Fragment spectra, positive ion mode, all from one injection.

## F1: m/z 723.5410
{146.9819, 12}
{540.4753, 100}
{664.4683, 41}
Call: A weak lead: SM 34:2;O2, C39H77N2O6P, [M+Na]+. Estimated probability 0.55. It comes off at 16.7 min.
Peaks:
  146.9819 C2H5NaO4P+
  664.4683 C36H68NNaO6P+ (loss of C3H9N)

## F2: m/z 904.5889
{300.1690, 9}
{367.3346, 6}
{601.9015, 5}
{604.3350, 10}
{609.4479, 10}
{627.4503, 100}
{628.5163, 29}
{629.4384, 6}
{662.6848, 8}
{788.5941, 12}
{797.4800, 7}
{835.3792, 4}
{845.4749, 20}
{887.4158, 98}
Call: Tentative composition C47H87NO13P+. A better scan would help confirm this. It comes off at 17.2 min.

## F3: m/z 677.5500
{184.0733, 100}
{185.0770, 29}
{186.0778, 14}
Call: Likely inorganic or metal-containing ion. A better scan would help confirm this. Estimated probability 0.78. It comes off at 16.0 min.

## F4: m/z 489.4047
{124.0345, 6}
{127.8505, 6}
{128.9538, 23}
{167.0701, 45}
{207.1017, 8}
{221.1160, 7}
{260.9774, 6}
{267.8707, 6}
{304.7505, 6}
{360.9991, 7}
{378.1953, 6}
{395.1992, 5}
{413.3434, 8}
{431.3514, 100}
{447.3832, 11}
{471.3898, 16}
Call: Formula candidates: C30H53N2O3+ (40% of fragment height). It comes off at 15.9 min.

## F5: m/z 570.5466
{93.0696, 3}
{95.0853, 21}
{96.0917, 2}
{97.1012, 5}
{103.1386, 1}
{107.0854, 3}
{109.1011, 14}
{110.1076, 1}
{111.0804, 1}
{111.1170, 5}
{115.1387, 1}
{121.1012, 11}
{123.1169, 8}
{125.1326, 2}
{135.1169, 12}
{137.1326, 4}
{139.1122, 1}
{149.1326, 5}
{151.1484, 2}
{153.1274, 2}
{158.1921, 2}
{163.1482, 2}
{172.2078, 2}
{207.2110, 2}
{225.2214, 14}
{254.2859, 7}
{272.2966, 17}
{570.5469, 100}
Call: Low-mass fragments fit 163.1482 C12H19+, 153.1274 C10H17O+, 151.1484 C11H19+, 149.1326 C11H17+, 137.1326 C10H17+, 135.1169 C10H15+, 125.1326 C9H17+, 123.1169 C9H15+, 121.1012 C9H13+, 111.1170 C8H15+, 109.1011 C8H13+, 107.0854 C8H11+, 97.1012 C7H13+, 95.0853 C7H11+, 93.0696 C7H9+. It comes off at 16.1 min.

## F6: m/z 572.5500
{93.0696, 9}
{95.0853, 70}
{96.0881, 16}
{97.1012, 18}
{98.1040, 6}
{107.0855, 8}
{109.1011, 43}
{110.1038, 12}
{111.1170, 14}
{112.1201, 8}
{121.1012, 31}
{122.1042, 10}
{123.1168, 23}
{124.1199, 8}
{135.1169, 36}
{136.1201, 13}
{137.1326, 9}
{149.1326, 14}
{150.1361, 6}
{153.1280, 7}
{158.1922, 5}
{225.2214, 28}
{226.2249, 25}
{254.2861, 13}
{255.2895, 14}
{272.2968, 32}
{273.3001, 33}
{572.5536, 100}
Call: Low-mass fragments fit 153.1280 C10H17O+, 149.1326 C11H17+, 137.1326 C10H17+, 135.1169 C10H15+, 123.1168 C9H15+, 121.1012 C9H13+, 111.1170 C8H15+, 109.1011 C8H13+, 107.0855 C8H11+, 97.1012 C7H13+, 95.0853 C7H11+, 93.0696 C7H9+. It comes off at 16.2 min.

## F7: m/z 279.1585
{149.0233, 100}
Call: C16H23O4+; most likely C16H22O4 as [M+H]+. No structure assigned. Estimated probability 0.77. It comes off at 16.5 min.
Peaks:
  149.0233 C8H5O3+
Ranked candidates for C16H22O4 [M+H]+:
  Dibutyl phthalate, CCCCOC(=O)c1ccccc1C(=O)OCCCC, p=27%
  Diisobutyl phthalate, CC(C)COC(=O)c1ccccc1C(=O)OCC(C)C, p=9%
  Octyl hydrogen phthalate, CCCCCCCCOC(=O)c1ccccc1C(=O)O, p=7%
  other, p=57%

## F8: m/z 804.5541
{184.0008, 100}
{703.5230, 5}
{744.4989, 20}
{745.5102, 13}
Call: C46H79NO8P+; most likely C46H78NO8P as [M+H]+. No structure assigned. A better scan would help confirm this. Estimated probability 0.82. It comes off at 16.7 min.
Peaks:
  184.0008 C3H7NO6P+
  744.4989 C43H71NO7P+ (loss of C3H8O)

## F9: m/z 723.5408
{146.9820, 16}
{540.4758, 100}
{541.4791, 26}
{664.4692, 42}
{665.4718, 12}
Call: A weak lead: SM 34:2;O2, C39H77N2O6P, [M+Na]+. Estimated probability 0.53. It comes off at 16.4 min.
Peaks:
  146.9820 C2H5NaO4P+
  664.4692 C36H68NNaO6P+ (loss of C3H9N)

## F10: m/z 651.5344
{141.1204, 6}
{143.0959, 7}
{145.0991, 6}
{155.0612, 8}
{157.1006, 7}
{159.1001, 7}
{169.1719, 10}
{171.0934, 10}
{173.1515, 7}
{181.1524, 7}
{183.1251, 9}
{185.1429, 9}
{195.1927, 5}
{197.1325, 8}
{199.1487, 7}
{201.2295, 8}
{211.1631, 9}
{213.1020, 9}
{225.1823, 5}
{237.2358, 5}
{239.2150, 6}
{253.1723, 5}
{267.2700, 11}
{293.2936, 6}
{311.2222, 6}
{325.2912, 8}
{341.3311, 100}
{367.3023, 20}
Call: Composition C43H71O4+; not identified further. A better scan would help confirm this. Some main peaks are unassigned, so the spectrum may be mixed. It comes off at 16.8 min.

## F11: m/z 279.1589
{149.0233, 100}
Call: C16H23O4+; most likely C16H22O4 as [M+H]+. No structure assigned. Estimated probability 0.90. It comes off at 16.8 min.
Peaks:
  149.0233 C8H5O3+
Ranked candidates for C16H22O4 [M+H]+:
  Diisobutyl phthalate, CC(C)COC(=O)c1ccccc1C(=O)OCC(C)C, p=29%
  Dibutyl phthalate, CCCCOC(=O)c1ccccc1C(=O)OCCCC, p=8%
  Octyl hydrogen phthalate, CCCCCCCCOC(=O)c1ccccc1C(=O)O, p=6%
  other, p=57%

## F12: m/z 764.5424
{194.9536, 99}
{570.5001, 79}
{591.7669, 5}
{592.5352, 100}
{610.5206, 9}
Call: Likely the lipid PS 34:0 (C40H78NO10P, [M+H]+). Estimated probability 0.71. It comes off at 16.1 min.
Peaks:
  570.5001 C34H69NO3P+

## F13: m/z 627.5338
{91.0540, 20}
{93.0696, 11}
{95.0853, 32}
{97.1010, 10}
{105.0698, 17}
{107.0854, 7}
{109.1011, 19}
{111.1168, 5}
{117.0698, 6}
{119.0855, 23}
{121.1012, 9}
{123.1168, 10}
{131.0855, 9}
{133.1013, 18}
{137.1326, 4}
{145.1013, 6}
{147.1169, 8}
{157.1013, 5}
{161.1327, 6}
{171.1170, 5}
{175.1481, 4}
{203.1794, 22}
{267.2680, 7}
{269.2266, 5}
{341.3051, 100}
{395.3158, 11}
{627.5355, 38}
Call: Tentative composition C41H71O4+. It comes off at 17.1 min.
Peaks:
  91.0540 C7H7+
  93.0696 C7H9+
  95.0853 C7H11+
  97.1010 C7H13+
  105.0698 C8H9+
  107.0854 C8H11+
  109.1011 C8H13+
  111.1168 C8H15+
  117.0698 C9H9+
  119.0855 C9H11+
  121.1012 C9H13+
  123.1168 C9H15+
  131.0855 C10H11+
  133.1013 C10H13+
  137.1326 C10H17+
  145.1013 C11H13+
  147.1169 C11H15+
  157.1013 C12H13+
  161.1327 C12H17+
  171.1170 C13H15+
  175.1481 C13H19+
  203.1794 C15H23+
  267.2680 C18H35O+
  269.2266 C20H29+
  341.3051 C21H41O3+
  395.3158 C24H43O4+
  627.5355 precursor

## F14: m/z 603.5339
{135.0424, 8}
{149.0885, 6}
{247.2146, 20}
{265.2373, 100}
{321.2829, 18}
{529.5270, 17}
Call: Tentative composition C39H71O4+. A better scan would help confirm this. Some main peaks are unassigned, so the spectrum may be mixed. It comes off at 17.1 min.

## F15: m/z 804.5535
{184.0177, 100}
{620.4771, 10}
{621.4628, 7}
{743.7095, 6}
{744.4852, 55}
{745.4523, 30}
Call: Tentative composition C46H79NO8P+. A better scan would help confirm this. Some main peaks are unassigned, so the spectrum may be mixed. It comes off at 16.6 min.

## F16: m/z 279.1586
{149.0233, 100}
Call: Tentatively Dibutyl phthalate, CCCCOC(=O)c1ccccc1C(=O)OCCCC or a related isomer (C16H22O4, [M+H]+). Estimated probability 0.52. It comes off at 16.1 min.
Peaks:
  149.0233 C8H5O3+
Ranked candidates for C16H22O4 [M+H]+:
  Dibutyl phthalate, CCCCOC(=O)c1ccccc1C(=O)OCCCC, p=52%
  Diisobutyl phthalate, CC(C)COC(=O)c1ccccc1C(=O)OCC(C)C, p=7%
  MEHP, CCCCC(CC)COC(=O)c1ccccc1C(=O)O, p=5%
  other, p=36%

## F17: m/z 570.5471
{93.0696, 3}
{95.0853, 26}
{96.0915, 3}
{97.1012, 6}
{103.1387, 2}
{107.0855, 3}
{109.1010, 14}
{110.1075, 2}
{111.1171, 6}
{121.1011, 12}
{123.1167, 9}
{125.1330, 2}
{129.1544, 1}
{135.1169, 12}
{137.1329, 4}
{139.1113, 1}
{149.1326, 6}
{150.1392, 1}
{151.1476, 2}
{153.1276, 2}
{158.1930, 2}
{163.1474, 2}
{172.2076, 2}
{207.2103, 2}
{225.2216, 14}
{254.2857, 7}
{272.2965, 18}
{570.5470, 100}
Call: Low-mass fragments fit 153.1276 C10H17O+, 151.1476 C11H19+, 149.1326 C11H17+, 137.1329 C10H17+, 135.1169 C10H15+, 125.1330 C9H17+, 123.1167 C9H15+, 121.1011 C9H13+, 111.1171 C8H15+, 109.1010 C8H13+, 107.0855 C8H11+, 97.1012 C7H13+, 95.0853 C7H11+, 93.0696 C7H9+. It comes off at 16.3 min.

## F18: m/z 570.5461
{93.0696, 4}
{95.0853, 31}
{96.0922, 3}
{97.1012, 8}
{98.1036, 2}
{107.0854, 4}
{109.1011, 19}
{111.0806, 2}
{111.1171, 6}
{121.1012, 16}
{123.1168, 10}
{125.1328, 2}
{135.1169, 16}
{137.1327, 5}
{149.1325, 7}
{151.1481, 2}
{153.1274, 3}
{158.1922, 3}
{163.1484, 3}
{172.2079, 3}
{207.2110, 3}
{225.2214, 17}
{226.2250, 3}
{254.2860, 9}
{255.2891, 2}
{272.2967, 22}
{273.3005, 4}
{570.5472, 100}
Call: Low-mass fragments fit 163.1484 C12H19+, 153.1274 C10H17O+, 151.1481 C11H19+, 149.1325 C11H17+, 137.1327 C10H17+, 135.1169 C10H15+, 125.1328 C9H17+, 123.1168 C9H15+, 121.1012 C9H13+, 111.1171 C8H15+, 109.1011 C8H13+, 107.0854 C8H11+, 97.1012 C7H13+, 95.0853 C7H11+, 93.0696 C7H9+. It comes off at 16.2 min.

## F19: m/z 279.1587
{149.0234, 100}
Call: C16H23O4+; most likely C16H22O4 as [M+H]+. No structure assigned. Estimated probability 0.77. It comes off at 16.6 min.
Peaks:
  149.0234 C8H5O3+
Ranked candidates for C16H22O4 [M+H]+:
  Dibutyl phthalate, CCCCOC(=O)c1ccccc1C(=O)OCCCC, p=31%
  Diisobutyl phthalate, CC(C)COC(=O)c1ccccc1C(=O)OCC(C)C, p=8%
  Octyl hydrogen phthalate, CCCCCCCCOC(=O)c1ccccc1C(=O)O, p=7%
  other, p=54%

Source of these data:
Organism: Homo sapiens
Acquired on: LTQ Velos ETD
Method: LC-MS/MS lipidomics, positive mode
Clinical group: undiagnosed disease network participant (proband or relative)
Material: blood plasma
Data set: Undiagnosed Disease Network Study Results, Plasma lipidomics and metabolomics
